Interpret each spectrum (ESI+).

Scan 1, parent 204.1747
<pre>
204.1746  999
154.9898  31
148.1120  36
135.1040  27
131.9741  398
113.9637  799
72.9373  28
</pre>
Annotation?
Best ion formula, uncertain: C14H22N+. This scan alone may not settle the call. Much of the strong signal is not assigned to this ion. Elutes at 9.5 min.

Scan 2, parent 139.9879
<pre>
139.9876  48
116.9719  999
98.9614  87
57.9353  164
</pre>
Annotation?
Likely inorganic or metal-containing ion. Elutes at 9.4 min.

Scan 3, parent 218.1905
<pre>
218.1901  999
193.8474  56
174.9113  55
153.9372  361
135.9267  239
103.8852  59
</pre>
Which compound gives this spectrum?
Best ion formula, uncertain: C15H24N+. Elutes at 9.5 min.

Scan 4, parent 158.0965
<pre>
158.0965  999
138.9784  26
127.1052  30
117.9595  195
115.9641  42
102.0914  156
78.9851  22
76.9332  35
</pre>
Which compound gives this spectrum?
Likely inorganic or metal-containing ion. This scan alone may not settle the call. Elutes at 9.5 min.

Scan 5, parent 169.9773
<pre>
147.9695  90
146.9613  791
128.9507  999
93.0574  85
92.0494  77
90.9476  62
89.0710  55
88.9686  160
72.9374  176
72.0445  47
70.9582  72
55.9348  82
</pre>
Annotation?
Likely inorganic or metal-containing ion. Elutes at 9.2 min.

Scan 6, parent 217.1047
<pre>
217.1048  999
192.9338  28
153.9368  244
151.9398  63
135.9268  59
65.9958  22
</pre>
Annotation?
Likely inorganic or metal-containing ion. This scan alone may not settle the call. Elutes at 9.2 min.

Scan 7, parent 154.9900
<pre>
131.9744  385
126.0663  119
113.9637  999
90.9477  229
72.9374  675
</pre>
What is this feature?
Likely inorganic or metal-containing ion. Elutes at 9.4 min.

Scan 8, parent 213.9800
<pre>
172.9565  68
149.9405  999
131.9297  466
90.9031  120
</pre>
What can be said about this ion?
Likely inorganic or metal-containing ion. Elutes at 9.3 min.

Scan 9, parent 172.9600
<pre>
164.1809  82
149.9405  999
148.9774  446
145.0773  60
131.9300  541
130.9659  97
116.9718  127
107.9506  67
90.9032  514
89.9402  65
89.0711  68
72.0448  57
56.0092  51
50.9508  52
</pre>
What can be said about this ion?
Likely inorganic or metal-containing ion. Elutes at 9.2 min.

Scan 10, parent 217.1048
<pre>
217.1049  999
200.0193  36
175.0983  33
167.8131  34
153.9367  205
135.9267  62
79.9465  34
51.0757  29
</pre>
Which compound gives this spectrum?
Likely inorganic or metal-containing ion. Elutes at 9.4 min.

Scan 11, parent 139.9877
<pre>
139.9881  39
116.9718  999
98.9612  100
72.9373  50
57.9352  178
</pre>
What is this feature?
Likely inorganic or metal-containing ion. Elutes at 9.3 min.

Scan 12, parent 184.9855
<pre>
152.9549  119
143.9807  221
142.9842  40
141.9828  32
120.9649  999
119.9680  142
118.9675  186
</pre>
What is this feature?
Likely inorganic or metal-containing ion. Elutes at 9.3 min.

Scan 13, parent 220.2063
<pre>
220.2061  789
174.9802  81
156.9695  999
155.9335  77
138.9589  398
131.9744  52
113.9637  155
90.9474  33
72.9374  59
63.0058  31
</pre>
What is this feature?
Likely inorganic or metal-containing ion. Elutes at 9.3 min.

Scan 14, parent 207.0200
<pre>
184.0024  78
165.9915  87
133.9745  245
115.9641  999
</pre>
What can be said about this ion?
Likely inorganic or metal-containing ion. This scan alone may not settle the call. Elutes at 9.4 min.

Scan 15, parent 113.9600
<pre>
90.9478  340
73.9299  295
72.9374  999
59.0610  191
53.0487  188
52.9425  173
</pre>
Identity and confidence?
Likely inorganic or metal-containing ion. Elutes at 9.5 min.

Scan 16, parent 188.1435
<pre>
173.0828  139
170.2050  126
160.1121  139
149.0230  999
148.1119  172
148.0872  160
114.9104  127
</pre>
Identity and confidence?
Best ion formula, uncertain: C13H18N+. This scan alone may not settle the call. Much of the strong signal is not assigned to this ion. Elutes at 9.4 min.

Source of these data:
Acquired on: Q Exactive
Study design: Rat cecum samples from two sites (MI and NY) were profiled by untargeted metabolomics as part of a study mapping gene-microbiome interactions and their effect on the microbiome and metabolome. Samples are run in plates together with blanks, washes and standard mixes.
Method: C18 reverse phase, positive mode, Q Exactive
Run type: blank
Project: CMI - SEED - Cecum Metabolomics
Accession: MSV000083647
